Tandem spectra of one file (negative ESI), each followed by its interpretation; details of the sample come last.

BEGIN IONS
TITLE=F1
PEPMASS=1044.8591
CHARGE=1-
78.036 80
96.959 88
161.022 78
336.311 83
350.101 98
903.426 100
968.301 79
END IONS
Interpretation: Ion formula probably C60H119NO10P-. Some main peaks are unassigned, so the spectrum may be mixed. RT 10.0 min.

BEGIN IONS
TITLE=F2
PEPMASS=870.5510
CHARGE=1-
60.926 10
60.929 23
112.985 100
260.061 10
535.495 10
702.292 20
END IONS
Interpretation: Composition C44H82NNaO12P-; not identified further. Another ion of the same compound would help confirm this. RT 10.1 min.

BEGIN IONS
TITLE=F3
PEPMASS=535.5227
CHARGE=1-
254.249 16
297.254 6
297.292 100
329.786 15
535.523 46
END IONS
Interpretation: Ranked ion formulas (unconfirmed): C34H67N2O2- (score 0.30, explains 48%). RT 11.0 min.

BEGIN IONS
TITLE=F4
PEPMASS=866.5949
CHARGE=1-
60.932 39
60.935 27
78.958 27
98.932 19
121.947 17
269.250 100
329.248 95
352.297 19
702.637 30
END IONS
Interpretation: Ion formula probably C48H85NO10P-. This scan alone may not settle the call. The spectrum may be mixed. RT 10.5 min.

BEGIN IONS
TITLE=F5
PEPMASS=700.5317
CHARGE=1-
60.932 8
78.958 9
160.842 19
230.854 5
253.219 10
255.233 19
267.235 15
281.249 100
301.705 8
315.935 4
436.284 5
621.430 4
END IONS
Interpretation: C39H75NO7P-; most likely C39H76NO7P as [M-H]-. No structure assigned. Likely class: Glycerophospholipids. This scan alone may not settle the call. RT 11.2 min.
Peaks: m/z 253.219 C16H29O2-; m/z 267.235 C17H31O2-; m/z 281.249 C18H33O2-; m/z 436.284 C21H43NO6P-

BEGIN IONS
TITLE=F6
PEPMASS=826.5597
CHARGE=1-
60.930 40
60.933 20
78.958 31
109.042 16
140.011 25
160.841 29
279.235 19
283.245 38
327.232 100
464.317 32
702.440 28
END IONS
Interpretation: Ion formula probably C45H81NO10P-. Likely class: Glycerophospholipids. RT 11.0 min.
Peaks: m/z 279.235 C18H31O2-; m/z 283.245 C21H31-; m/z 327.232 C15H36O5P-; m/z 464.317 C23H47NO6P-; m/z 702.440 C36H65NO10P-

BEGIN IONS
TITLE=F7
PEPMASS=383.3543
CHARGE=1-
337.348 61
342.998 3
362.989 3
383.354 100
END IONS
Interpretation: Ranked ion formulas (unconfirmed): C24H47O3- (score 0.90, explains 48%). RT 9.5 min.

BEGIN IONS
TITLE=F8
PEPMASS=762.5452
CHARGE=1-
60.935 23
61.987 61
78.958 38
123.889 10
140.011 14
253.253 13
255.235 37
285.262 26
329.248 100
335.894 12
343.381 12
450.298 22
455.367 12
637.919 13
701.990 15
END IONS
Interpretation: Composition C44H77NO7P-; not identified further. This scan alone may not settle the call. RT 11.0 min.

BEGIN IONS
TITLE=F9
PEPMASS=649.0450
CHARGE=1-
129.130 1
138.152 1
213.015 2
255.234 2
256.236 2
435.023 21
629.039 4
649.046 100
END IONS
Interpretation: Mass differences fit HF to 629.039. By mass alone: 129.130 C8H17O-. RT 10.7 min.

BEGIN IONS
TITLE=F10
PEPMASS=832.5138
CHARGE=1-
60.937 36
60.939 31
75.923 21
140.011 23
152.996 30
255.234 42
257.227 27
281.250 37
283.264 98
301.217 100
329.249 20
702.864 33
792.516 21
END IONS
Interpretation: Likely the lipid PE 38:5 (C43H76NO8P, [M-H+HCOONa]-). Another ion of the same compound would help confirm this. RT 10.4 min.
Peaks: m/z 140.011 C6H4O4-•; m/z 255.234 C16H31O2-; m/z 281.250 C18H33O2-; m/z 283.264 C18H35O2-; m/z 301.217 C18H30NaO2-; m/z 329.249 C22H33O2-

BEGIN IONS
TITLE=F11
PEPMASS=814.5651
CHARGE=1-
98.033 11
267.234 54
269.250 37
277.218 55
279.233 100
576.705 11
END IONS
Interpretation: Ion formula probably C44H81NO10P-. RT 9.7 min.
Peaks: m/z 267.234 C17H31O2-; m/z 269.250 C17H33O2-; m/z 277.218 C18H29O2-; m/z 279.233 C18H31O2-

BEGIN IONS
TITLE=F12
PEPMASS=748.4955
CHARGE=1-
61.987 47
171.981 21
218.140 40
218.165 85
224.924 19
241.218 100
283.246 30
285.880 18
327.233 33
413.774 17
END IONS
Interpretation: Composition C42H71NO8P-; not identified further. Likely class: Glycerophospholipids. This scan alone may not settle the call. RT 9.4 min.
Peaks: m/z 171.981 C5H3NO4P-; m/z 218.140 C10H20NO4-; m/z 241.218 C15H29O2-; m/z 283.246 C21H31-; m/z 327.233 C22H31O2-

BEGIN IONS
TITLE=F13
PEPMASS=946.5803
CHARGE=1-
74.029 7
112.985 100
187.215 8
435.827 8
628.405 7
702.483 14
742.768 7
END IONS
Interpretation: Composition C50H86NNaO12P-; not identified further. Another ion of the same compound would help confirm this. RT 10.4 min.

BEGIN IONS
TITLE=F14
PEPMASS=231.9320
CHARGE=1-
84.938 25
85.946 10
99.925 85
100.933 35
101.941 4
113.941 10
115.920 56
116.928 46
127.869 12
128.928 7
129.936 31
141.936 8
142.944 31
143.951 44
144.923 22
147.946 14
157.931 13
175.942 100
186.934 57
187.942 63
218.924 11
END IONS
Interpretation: Reads as inorganic or metal-containing ion. RT 9.8 min.

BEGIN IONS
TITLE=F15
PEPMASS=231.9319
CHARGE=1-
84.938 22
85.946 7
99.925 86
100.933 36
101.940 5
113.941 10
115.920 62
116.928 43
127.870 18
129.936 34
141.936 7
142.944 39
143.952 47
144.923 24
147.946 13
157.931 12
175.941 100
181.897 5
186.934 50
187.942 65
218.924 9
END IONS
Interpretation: Reads as inorganic or metal-containing ion. RT 10.8 min.

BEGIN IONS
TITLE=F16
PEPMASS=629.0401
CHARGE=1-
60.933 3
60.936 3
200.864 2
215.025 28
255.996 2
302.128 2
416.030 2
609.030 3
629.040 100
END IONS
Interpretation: Ranked ion formulas (unconfirmed): C14H23N4O20P2- (score 0.38, explains 59%). RT 10.6 min.

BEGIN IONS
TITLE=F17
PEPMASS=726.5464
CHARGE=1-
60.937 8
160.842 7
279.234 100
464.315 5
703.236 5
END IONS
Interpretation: [M-H]- of PE O-36:3, C41H78NO7P. This scan alone may not settle the call. RT 11.4 min.
Peaks: m/z 279.234 C18H31O2-; m/z 464.315 C23H47NO6P-

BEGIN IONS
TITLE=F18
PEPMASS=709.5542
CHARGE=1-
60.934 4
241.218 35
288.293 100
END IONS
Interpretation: Ranked ion formulas (unconfirmed): C44H73N2O5- (score 0.13, explains 67%). RT 10.6 min.

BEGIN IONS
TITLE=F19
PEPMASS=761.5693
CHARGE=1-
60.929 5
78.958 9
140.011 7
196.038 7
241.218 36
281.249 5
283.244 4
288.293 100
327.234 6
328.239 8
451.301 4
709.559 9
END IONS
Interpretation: Ion formula probably C42H82O9P-. RT 10.5 min.

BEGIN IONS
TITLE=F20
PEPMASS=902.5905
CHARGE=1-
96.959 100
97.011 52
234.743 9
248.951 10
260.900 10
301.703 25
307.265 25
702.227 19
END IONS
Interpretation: Ion formula probably C51H85NO10P-. This scan alone may not settle the call. Some main peaks are unassigned, so the spectrum may be mixed. RT 9.7 min.

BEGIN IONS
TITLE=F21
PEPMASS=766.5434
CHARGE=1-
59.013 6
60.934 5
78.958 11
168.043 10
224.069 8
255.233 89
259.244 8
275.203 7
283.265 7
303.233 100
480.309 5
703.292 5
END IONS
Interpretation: [M-H]- of C43H78NO8P; a weak lead is CCC=CCC=CCC=CCC=CCCCCCCC(=O)OCC(COP(=O)(O)OCCN(C)C)OC(=O)CCCCCCCCCCCCCCC or something close to it. Likely class: Glycerophospholipids. RT 9.8 min.
Structure candidates for C43H78NO8P [M-H]-, most likely first: CCCCCC=CCC=CCC=CCC=CCCCC(=O)OC(COC(=O)CCCCCCCCCCCCCCC)COP(=O)(O)OCCN(C)C (17%); CCC=CCC=CCC=CCC=CCCCCCCC(=O)OCC(COP(=O)(O)OCCN(C)C)OC(=O)CCCCCCCCCCCCCCC (6%); none of these (77%)
Peaks: m/z 168.043 C4H11NO4P-; m/z 255.233 C16H31O2-; m/z 259.244 C19H31-; m/z 275.203 C18H27O2-; m/z 283.265 C18H35O2-; m/z 303.233 C20H31O2-

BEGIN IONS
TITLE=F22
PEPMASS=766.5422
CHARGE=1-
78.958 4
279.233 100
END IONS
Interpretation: C43H77NO8P-; most likely C43H78NO8P as [M-H]-. No structure assigned. Likely class: Glycerophospholipids. RT 9.4 min.
Structure candidates, most likely first: CCCCCC=CCC=CCCCCCCCC(=O)OCC(COP(=O)(O)OCCN(C)C)OC(=O)CCCCCCCC=CCC=CCCCCC as [M-H]- (20%); CCCCCC=CCC=CCCCCCCCC(=O)OCC(OC(=O)CCCCCCCC=CCC=CCCCCC)OP(=O)(O)OCC[N+](C)(C)C as [M-H]- (4%); none of these (76%)
Peaks: m/z 279.233 C18H31O2-

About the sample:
Species: Danio rerio
Acquired on: Thermo Q Exactive HF-X Orbitrap
Study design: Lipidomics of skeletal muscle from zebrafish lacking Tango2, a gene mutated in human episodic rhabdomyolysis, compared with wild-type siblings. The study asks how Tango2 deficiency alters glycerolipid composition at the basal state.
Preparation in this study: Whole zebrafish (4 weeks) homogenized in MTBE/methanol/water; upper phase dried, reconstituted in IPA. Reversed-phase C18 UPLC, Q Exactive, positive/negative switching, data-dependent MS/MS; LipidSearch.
Genotype: tango2 mutant
Method: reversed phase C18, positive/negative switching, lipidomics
Material: muscle
Time: 4 weeks
Project: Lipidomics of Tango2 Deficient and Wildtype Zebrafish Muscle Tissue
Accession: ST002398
